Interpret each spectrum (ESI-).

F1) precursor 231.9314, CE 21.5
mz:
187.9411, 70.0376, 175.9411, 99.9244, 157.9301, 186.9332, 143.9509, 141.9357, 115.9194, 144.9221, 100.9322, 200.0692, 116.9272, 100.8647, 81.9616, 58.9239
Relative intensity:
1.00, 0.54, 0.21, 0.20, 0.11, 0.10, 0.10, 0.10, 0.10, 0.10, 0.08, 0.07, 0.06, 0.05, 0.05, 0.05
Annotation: Likely inorganic or metal-containing ion. (p = 0.80). Eluted at 2406 s.

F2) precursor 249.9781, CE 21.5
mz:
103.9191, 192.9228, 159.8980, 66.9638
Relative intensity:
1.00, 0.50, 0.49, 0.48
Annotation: Likely inorganic or metal-containing ion. (p = 0.65). Eluted at 2405 s.

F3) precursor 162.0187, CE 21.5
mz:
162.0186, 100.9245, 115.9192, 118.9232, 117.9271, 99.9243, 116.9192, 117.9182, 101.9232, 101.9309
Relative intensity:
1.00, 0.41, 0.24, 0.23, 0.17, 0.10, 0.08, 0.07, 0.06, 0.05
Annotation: Likely inorganic or metal-containing ion. (p = 0.80) The spectrum may be mixed. Eluted at 2395 s.

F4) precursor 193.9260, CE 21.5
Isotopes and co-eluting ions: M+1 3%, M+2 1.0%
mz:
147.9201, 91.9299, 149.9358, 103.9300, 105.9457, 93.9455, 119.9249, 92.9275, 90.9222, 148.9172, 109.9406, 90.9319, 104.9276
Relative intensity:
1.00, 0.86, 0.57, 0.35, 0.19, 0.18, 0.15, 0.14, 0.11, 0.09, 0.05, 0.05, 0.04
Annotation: Likely inorganic or metal-containing ion. (p = 0.80). Eluted at 2403 s.

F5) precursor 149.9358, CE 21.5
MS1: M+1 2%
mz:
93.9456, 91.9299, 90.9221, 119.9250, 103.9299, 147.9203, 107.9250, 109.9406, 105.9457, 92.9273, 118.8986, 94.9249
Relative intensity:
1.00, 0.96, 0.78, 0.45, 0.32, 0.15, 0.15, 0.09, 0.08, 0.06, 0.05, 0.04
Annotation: Likely inorganic or metal-containing ion. (p = 0.80). Eluted at 2396 s.

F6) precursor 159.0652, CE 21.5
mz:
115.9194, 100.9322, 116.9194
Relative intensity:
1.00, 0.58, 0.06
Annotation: Likely inorganic or metal-containing ion. (p = 0.80) The spectrum may be mixed. Eluted at 2404 s.

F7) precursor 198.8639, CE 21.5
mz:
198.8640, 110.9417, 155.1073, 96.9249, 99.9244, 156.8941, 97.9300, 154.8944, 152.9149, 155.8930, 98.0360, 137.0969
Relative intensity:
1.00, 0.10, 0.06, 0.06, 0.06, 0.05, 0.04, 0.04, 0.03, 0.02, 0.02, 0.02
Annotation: Likely inorganic or metal-containing ion. (p = 0.80) The spectrum may be mixed. Eluted at 2404 s.

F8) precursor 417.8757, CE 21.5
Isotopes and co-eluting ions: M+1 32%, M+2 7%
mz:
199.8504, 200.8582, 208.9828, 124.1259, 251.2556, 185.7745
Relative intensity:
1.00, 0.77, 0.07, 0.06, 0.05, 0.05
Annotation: Likely inorganic or metal-containing ion. (p = 0.65). Eluted at 2402 s.

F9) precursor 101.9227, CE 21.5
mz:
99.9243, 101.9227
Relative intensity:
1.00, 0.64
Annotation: Likely inorganic or metal-containing ion. A better scan would help confirm this. (p = 0.78) The spectrum may be mixed. Eluted at 2403 s.

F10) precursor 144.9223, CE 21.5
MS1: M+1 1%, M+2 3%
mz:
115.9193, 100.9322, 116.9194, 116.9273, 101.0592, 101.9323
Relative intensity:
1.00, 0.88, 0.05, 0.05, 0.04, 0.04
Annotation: Likely inorganic or metal-containing ion. (p = 0.80). Eluted at 2400 s.

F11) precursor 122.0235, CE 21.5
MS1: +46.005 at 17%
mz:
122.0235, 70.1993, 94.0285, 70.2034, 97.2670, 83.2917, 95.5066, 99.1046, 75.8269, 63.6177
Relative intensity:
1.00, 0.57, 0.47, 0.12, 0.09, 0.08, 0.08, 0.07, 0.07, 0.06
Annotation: Likely inorganic or metal-containing ion. A better scan would help confirm this. (p = 0.78). Eluted at 2397 s.

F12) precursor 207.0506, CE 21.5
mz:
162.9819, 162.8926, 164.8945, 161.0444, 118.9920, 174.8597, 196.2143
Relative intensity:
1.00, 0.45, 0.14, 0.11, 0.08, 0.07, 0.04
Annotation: Likely inorganic or metal-containing ion. (p = 0.80) The spectrum may be mixed. Eluted at 2398 s.

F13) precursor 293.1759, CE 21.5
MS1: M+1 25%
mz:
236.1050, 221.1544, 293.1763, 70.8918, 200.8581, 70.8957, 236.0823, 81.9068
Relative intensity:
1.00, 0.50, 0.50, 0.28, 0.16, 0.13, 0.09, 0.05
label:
C13H16O4-•, C14H21O2- (loss of C3H4O2), precursor, -, -, -, -, -
Annotation: Ion C17H25O4-, likely [M-H]- of C17H26O4; structure open. A better scan would help confirm this. (p = 0.92). Eluted at 2400 s.
Ranked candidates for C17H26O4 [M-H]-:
CC(C)(C)C1=CC(O)(CCC(=O)O)C=C(C(C)(C)C)C1=O, p=0.33
CCOC(=O)C1=CC(O)(C(C)(C)C)C(=O)C(C(C)(C)C)=C1, p=0.04
(3,5-ditert-butyl-4-hydroxyphenyl) 3-hydroxypropanoate, CC(C)(C)c1cc(OC(=O)CCO)cc(C(C)(C)C)c1O, p=0.04
not listed, p=0.59

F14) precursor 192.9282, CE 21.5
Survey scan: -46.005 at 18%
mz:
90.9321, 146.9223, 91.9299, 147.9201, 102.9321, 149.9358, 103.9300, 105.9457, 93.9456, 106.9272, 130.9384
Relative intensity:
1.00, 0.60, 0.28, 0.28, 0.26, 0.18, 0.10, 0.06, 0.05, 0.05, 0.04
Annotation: Likely inorganic or metal-containing ion. (p = 0.80). Eluted at 2405 s.

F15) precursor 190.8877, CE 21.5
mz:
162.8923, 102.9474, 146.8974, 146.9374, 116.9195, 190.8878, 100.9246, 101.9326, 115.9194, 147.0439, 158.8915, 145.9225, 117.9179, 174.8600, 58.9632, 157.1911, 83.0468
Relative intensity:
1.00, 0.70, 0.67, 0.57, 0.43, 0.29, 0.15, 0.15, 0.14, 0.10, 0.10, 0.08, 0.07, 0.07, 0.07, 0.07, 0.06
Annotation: Likely inorganic or metal-containing ion. (p = 0.80) The spectrum may be mixed. Eluted at 2406 s.

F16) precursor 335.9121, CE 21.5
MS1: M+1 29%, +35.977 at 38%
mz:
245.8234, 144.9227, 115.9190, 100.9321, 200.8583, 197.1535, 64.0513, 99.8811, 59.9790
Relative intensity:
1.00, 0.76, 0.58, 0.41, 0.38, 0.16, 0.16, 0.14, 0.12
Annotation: Likely inorganic or metal-containing ion. (p = 0.80). Eluted at 2398 s.

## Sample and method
Species: Solanum lycopersicum
Acquired on: Thermo Q Exactive Plus Orbitrap
Strain: Moneymaker
Extract: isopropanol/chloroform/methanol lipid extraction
Method: C30 reversed phase, negative mode
Material: roots
Treatment: hypoxia (48 h waterlogging)
This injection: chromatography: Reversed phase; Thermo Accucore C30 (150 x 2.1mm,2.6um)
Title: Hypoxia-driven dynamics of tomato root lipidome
